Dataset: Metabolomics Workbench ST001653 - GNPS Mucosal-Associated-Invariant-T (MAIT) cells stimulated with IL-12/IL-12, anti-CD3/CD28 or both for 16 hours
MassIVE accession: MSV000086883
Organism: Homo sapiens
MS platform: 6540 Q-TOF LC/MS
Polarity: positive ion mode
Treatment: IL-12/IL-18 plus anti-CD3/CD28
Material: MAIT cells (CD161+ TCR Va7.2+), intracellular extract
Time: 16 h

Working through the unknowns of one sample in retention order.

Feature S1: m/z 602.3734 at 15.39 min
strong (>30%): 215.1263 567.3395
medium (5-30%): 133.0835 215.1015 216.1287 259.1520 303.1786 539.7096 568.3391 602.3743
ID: Ion formula C27H56NO13+; adduct and structure open. A better scan would help confirm this.

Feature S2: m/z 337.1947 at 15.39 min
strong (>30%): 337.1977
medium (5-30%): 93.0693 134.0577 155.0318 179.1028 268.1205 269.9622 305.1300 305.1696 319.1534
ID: Losses from the precursor: CH4O to 305.1696. Small ions: 93.0693 C7H9+.

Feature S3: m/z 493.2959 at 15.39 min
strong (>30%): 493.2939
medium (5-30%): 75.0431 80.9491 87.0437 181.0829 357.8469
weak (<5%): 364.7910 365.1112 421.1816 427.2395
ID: Small ions: 87.0437 C4H7O2+, 75.0431 C3H7O2+.

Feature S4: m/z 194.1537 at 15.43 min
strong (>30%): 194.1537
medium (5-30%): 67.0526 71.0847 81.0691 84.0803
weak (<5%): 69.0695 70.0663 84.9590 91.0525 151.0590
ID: Ion formula C12H20NO+; adduct and structure open.

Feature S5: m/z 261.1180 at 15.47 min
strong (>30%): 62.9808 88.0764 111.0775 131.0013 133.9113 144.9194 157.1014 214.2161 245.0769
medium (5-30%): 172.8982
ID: No confident match or formula.

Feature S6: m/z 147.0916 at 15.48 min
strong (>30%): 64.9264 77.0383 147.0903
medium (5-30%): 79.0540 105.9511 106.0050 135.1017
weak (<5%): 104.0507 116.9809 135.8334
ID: Ion formula C9H11N2+; adduct and structure open. A better scan would help confirm this.

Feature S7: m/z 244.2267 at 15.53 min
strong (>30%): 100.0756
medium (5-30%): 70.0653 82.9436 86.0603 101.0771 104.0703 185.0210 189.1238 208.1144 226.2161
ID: Likely formula C14H29NO2 ([M+H]+, ion C14H30NO2+).
Peaks: 226.2161: C14H28NO+ loss of H2O | 104.0703: C4H10NO2+ loss of C10H20 | 100.0756: C5H10NO+ loss of C9H20O | 86.0603: C4H8NO+ loss of C10H22O | 70.0653: C4H8N+ loss of C10H22O2

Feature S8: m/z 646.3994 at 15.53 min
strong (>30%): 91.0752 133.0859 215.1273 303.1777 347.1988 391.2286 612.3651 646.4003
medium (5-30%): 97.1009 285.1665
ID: Small ions: 97.1009 C7H13+, 91.0752 C4H11O2+.

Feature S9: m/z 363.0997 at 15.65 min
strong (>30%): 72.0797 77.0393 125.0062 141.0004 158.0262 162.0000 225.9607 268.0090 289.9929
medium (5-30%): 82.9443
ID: Small ions: 77.0393 C6H5+.

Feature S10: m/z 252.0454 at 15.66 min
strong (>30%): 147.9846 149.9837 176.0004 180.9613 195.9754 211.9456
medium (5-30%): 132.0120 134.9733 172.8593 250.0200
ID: No confident match or formula.

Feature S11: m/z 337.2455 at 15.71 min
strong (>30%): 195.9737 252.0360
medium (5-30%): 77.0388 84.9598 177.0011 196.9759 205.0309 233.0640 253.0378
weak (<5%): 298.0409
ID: Best ion formula, uncertain: C17H34N2NaO3+. Another ion of the same compound would help confirm this. Some main peaks are unassigned, so the spectrum may be mixed.

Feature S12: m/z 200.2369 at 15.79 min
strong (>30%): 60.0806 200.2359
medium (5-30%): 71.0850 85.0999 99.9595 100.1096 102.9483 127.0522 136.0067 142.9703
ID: Ion formula C13H30N+; adduct and structure open. Class: Organonitrogen compounds. A better scan would help confirm this.
Peaks: 200.2359: C13H30N+ precursor | 71.0850: C5H11+ loss of C8H19N | 60.0806: C3H10N+ loss of C10H20

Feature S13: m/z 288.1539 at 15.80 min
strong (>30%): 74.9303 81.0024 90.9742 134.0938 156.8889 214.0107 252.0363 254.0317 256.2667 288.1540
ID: Unknown.

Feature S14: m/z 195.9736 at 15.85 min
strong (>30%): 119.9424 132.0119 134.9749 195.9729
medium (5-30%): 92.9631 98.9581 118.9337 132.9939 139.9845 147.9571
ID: Reads as inorganic or metal-containing ion.

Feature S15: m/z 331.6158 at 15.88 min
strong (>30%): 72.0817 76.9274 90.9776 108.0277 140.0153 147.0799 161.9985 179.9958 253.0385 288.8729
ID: Small ions: 72.0817 C4H10N+.

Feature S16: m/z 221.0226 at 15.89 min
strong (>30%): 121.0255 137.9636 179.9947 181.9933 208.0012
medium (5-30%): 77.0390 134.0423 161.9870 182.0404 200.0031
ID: Small ions: 77.0390 C6H5+.

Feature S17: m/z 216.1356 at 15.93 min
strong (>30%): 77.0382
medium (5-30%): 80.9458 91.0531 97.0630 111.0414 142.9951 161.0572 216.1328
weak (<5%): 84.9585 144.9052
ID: Best ion formula, uncertain: C12H19NNaO+. Class: Benzene and substituted derivatives.
Peaks: 97.0630: C4H10NaO+ loss of C8H9N | 77.0382: C6H5+ loss of C6H14NNaO
Chance of each structure for C12H19NO [M+Na]+: Etafedrine, CCN(C)C(C)C(O)c1ccccc1: 0.38 | N,N-diethyl-2-phenoxyethanamine, CCN(CC)CCOc1ccccc1: 0.04 | other: 0.58

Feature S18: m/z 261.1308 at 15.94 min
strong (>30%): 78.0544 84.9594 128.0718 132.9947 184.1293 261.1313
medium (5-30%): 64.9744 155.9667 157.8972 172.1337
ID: Small ions: 78.0544 C2H8NO2+.

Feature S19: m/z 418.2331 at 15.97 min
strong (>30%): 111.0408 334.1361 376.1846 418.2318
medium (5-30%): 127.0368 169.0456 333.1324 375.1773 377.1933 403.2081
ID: No confident match or formula.

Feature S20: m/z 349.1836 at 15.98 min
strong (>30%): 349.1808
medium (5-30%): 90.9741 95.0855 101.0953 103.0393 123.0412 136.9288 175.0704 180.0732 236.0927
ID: Small ions: 103.0393 C4H7O3+, 95.0855 C7H11+.

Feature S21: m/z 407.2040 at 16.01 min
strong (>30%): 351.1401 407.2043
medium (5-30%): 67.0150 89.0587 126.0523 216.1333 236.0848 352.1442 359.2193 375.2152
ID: Best ion formula, uncertain: C20H32NaO7+.
Peaks: 407.2043: C20H32NaO7+ precursor | 351.1401: C16H24NaO7+ loss of C4H8 | 67.0150: C2H4NaO+

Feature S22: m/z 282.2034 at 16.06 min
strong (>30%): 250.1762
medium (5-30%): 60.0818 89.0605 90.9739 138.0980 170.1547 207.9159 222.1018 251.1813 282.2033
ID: Losses from the precursor: CH4O to 250.1762. Small ions: 170.1547 C10H20NO+, 89.0605 C4H9O2+.

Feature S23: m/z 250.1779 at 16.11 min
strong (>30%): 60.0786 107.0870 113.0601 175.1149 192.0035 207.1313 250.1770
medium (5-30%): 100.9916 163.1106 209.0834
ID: Ion formula C13H25NNaO2+; adduct and structure open. Another ion of the same compound would help confirm this. Some main peaks are unassigned, so the spectrum may be mixed.

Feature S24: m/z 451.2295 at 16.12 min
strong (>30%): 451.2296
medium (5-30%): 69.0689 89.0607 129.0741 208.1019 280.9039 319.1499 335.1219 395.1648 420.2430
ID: Best ion formula, uncertain: C22H36NaO8+. A better scan would help confirm this.

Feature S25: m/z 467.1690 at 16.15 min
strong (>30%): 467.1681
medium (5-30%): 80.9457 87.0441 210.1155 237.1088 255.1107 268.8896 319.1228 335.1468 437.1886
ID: Best ion formula, uncertain: C24H28NaO8+. A better scan would help confirm this.

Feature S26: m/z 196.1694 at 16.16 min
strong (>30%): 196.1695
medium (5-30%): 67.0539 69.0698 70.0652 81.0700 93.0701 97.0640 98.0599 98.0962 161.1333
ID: Likely formula C12H21NO ([M+H]+, ion C12H22NO+).
Peaks: 196.1695: C12H22NO+ precursor | 161.1333: C12H17+ loss of H2O + NH3 | 98.0962: C6H12N+ loss of C6H10O | 98.0599: C5H8NO+ loss of C7H14 | 97.0640: C6H9O+ loss of C6H13N | 93.0701: C7H9+ loss of C5H13NO | 81.0700: C6H9+ loss of C6H13NO | 70.0652: C4H8N+ loss of C8H14O | 69.0698: C5H9+ loss of C7H13NO | 67.0539: C5H7+ loss of C7H15NO
Chance of each structure for C12H21NO [M+H]+: 1,3-dimethyl-2-oxatricyclo[5.3.1.03,8]undecan-9-amine, CC12CC(N)C3C(CCCC3(C)O1)C2: 0.19 | 3-(1-aminoethyl)adamantan-1-ol, CC(N)C12CC3CC(CC(O)(C3)C1)C2: 0.04 | other: 0.77

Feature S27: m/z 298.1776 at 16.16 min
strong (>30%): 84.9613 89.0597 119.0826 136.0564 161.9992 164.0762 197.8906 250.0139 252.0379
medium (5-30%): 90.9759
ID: Small ions: 89.0597 C4H9O2+. Commonly read as 89.0597 (polyethylene glycol unit), though other structures fit.

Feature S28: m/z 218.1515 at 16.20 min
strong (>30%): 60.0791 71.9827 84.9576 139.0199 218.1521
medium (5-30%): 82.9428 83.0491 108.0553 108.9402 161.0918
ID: Ion formula C12H21NNaO+; adduct and structure open. Another ion of the same compound would help confirm this. Some main peaks are unassigned, so the spectrum may be mixed.

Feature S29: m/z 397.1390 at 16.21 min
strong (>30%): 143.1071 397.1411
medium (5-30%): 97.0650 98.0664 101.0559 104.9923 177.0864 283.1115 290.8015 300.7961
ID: Small ions: 143.1071 C8H15O2+, 97.0650 C6H9O+.

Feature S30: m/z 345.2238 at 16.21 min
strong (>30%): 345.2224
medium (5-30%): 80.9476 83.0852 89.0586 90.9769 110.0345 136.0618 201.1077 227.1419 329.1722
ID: Small ions: 110.0345 C4H4N3O+, 83.0852 C6H11+.

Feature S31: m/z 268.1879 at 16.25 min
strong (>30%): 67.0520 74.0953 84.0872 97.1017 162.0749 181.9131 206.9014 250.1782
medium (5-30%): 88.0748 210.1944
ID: Losses from the precursor: H2O to 250.1782. Small ions: 97.1017 C7H13+, 88.0748 C4H10NO+.

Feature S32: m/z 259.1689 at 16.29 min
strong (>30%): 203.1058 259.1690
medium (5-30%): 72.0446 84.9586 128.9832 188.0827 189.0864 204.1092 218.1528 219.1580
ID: Likely formula C17H22O2 ([M+H]+, ion C17H23O2+).
Peaks: 259.1690: C17H23O2+ precursor | 203.1058: C13H15O2+ loss of C4H8 | 188.0827: C12H12O2+•
Chance of each structure for C17H22O2 [M+H]+: 3,4-bis(3-methylbut-2-enyl)benzoic acid, CC(C)=CCc1ccc(C(=O)O)cc1CC=C(C)C: 0.20 | other: 0.80

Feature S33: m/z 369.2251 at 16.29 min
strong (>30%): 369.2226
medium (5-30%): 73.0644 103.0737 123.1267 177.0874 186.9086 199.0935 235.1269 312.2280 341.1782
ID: Best ion formula, uncertain: C18H34NaO6+.

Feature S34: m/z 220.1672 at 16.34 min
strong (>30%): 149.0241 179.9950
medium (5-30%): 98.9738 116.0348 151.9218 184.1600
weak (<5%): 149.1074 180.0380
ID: Ion formula C12H23NNaO+; adduct and structure open. Another ion of the same compound would help confirm this. Some main peaks are unassigned, so the spectrum may be mixed.
